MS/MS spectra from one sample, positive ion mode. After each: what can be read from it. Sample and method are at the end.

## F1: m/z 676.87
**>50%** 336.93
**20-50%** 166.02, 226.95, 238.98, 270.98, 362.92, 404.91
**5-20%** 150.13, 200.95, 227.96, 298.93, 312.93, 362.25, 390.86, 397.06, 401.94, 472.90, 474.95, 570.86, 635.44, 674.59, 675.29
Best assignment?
Likely inorganic or metal-containing ion. Estimated probability 0.65. Eluted at 11.1 min.

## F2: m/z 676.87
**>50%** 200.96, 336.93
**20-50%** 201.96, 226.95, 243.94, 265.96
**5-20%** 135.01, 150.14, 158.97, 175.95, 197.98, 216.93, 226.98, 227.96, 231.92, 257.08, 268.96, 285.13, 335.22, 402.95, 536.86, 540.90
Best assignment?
Likely inorganic or metal-containing ion. Estimated probability 0.65. Eluted at 11.1 min.

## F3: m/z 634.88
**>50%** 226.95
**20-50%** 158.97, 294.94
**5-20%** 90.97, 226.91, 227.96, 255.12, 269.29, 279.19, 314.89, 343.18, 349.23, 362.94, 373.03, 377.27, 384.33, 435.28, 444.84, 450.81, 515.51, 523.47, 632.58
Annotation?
Likely inorganic or metal-containing ion. A better scan would help confirm this. Estimated probability 0.77. Eluted at 10.6 min.

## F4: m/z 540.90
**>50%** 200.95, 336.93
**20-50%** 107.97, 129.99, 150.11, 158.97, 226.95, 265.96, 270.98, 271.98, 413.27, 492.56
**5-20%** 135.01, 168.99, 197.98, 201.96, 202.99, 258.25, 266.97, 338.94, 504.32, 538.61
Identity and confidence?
Likely inorganic or metal-containing ion. Estimated probability 0.65. Eluted at 10.8 min.

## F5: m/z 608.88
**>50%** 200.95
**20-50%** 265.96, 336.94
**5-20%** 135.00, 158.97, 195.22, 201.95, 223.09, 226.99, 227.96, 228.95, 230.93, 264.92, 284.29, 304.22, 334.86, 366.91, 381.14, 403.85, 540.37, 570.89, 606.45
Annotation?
Likely inorganic or metal-containing ion. Estimated probability 0.65. Eluted at 10.8 min.

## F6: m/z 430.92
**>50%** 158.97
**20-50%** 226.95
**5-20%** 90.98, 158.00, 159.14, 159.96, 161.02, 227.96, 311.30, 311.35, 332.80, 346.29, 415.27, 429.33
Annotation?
Likely inorganic or metal-containing ion. Estimated probability 0.80. Eluted at 11.4 min.

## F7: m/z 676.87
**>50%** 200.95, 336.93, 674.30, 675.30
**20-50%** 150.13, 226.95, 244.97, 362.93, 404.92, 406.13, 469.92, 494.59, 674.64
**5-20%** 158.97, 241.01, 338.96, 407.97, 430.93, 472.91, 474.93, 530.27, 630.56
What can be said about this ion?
Likely inorganic or metal-containing ion. Estimated probability 0.65. Eluted at 10.9 min.

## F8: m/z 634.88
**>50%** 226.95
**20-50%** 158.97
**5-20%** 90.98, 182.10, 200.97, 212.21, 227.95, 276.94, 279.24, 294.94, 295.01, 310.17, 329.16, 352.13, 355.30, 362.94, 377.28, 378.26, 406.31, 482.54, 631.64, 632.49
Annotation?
Likely inorganic or metal-containing ion. A better scan would help confirm this. Estimated probability 0.78. Eluted at 10.6 min.

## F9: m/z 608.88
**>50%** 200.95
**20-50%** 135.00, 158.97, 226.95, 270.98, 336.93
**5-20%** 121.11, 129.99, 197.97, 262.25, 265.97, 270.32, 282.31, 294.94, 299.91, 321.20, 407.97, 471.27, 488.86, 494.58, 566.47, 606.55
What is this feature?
Likely inorganic or metal-containing ion. Estimated probability 0.65. Eluted at 11.3 min.

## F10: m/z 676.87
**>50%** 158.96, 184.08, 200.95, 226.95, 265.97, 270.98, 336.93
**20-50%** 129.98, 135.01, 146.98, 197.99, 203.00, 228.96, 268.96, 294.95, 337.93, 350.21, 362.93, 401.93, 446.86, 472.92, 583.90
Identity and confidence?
Likely inorganic or metal-containing ion. Estimated probability 0.65. Eluted at 10.8 min.

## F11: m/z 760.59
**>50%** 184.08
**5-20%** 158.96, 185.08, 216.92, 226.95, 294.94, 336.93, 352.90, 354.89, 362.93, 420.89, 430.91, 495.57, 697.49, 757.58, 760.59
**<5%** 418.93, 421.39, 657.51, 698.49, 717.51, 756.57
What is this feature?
A weak lead: PC 34:1, C42H82NO8P, [M+H]+. Estimated probability 0.58. Eluted at 11.4 min.

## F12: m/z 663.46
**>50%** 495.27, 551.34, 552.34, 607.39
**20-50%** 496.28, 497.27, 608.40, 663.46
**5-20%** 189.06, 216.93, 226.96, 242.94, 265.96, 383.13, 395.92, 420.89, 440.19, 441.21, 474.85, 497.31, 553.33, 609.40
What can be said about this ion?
Best ion formula, uncertain: C42H64O4P+. A better scan would help confirm this. Eluted at 11.3 min.

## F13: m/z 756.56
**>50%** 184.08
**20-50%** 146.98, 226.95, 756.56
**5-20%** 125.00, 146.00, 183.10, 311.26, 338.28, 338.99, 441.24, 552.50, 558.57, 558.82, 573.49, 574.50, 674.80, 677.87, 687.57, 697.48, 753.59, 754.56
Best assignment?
Likely formula C42H79NO8P ([M]+, ion C42H79NO8P+). A better scan would help confirm this. Estimated probability 0.71. Eluted at 10.8 min.

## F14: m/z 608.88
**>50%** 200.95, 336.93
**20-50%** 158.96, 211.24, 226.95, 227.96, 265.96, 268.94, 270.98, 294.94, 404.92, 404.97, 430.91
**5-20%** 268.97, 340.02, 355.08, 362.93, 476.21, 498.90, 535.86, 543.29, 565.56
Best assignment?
Likely inorganic or metal-containing ion. Estimated probability 0.65. Eluted at 10.9 min.

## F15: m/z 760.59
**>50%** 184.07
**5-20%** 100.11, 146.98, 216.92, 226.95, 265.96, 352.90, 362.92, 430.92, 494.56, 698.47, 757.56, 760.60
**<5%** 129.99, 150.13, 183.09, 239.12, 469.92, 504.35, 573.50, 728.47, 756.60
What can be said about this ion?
Likely formula C42H82NO8P ([M+H]+, ion C42H83NO8P+). Estimated probability 0.79. Eluted at 11.3 min.

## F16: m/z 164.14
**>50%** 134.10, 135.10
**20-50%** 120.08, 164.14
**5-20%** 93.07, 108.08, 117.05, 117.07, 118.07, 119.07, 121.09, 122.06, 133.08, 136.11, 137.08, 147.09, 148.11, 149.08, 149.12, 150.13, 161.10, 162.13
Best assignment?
Likely formula C11H17N ([M+H]+, ion C11H18N+). Eluted at 11.1 min.

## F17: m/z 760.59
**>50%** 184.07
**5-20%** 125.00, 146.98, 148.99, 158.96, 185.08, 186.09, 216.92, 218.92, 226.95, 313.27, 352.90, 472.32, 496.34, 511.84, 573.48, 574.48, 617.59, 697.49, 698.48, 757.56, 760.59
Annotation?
Composition C42H83NO8P+; not identified further. Eluted at 10.7 min.

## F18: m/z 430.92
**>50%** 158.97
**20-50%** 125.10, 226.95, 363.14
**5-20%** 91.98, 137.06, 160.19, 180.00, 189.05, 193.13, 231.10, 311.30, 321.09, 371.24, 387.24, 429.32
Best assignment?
Likely inorganic or metal-containing ion. A better scan would help confirm this. Estimated probability 0.76. Eluted at 10.8 min.

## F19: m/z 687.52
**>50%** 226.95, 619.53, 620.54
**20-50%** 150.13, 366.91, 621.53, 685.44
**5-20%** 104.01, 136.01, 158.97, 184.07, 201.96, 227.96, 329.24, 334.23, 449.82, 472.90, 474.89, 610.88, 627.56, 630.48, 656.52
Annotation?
Likely inorganic or metal-containing ion. Estimated probability 0.65. Eluted at 11.0 min.

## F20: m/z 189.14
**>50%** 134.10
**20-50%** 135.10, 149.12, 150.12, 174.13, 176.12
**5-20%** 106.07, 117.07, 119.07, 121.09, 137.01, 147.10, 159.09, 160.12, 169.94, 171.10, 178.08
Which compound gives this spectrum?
Composition C12H17N2+; not identified further. A better scan would help confirm this. Eluted at 10.7 min.

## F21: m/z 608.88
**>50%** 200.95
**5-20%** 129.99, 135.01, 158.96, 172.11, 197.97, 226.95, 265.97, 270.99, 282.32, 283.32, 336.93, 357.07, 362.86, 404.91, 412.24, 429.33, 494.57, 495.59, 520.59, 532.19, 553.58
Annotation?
Likely inorganic or metal-containing ion. Estimated probability 0.65. Eluted at 11.0 min.

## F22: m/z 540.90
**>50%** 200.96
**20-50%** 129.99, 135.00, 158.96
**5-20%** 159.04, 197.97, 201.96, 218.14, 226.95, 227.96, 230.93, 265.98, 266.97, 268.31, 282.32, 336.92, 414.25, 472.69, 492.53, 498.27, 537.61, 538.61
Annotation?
Likely inorganic or metal-containing ion. Estimated probability 0.65. Eluted at 10.8 min.

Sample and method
Organism: Homo sapiens
MS platform: maXis
Study design: Longitudinal sputum samples from a single cystic fibrosis patient over about four years, covering four pulmonary exacerbation events. The study asks whether lipids and other metabolites track exacerbation, treatment and stable states in this individual.
Sample metadata: extract: ethyl acetate then methanol; method: maXis qTOF, positive mode; material: sputum; clinical group: cystic fibrosis
Dataset: 4y longitudinal
Accession: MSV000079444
